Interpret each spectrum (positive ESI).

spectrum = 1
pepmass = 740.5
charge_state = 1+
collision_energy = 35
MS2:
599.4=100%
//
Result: Tentative composition C41H75NO8P+. A better scan would help confirm this. RT 49.2 min.

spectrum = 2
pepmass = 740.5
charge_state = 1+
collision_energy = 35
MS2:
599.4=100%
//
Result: Tentative composition C41H75NO8P+. A better scan would help confirm this. RT 49.1 min.

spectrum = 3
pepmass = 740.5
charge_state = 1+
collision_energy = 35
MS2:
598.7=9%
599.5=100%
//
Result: Tentative composition C41H75NO8P+. Confidence 0.72. RT 49.1 min.

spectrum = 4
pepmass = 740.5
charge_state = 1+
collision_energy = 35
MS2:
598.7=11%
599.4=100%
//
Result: Tentative composition C41H75NO8P+. A better scan would help confirm this. RT 49.0 min.

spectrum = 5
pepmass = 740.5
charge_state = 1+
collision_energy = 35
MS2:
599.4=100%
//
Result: Tentative composition C41H75NO8P+. A better scan would help confirm this. Confidence 0.70. RT 49.1 min.

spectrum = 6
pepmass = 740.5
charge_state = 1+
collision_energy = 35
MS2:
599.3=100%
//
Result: Tentative composition C41H75NO8P+. A better scan would help confirm this. RT 49.0 min.

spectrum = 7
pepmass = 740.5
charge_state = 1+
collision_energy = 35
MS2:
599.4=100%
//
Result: Tentative composition C41H75NO8P+. A better scan would help confirm this. RT 49.2 min.

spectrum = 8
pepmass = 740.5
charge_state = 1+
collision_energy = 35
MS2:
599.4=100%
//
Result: Tentative composition C41H75NO8P+. A better scan would help confirm this. Confidence 0.70. RT 49.1 min.

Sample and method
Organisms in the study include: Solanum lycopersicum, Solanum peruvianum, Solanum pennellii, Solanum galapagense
MS platform: LTQ-FT (Thermo Fisher Scientific)
Run details: tissue: fruit; organism: Solanum pimpinellifolium; cultivar: LA1589
Project: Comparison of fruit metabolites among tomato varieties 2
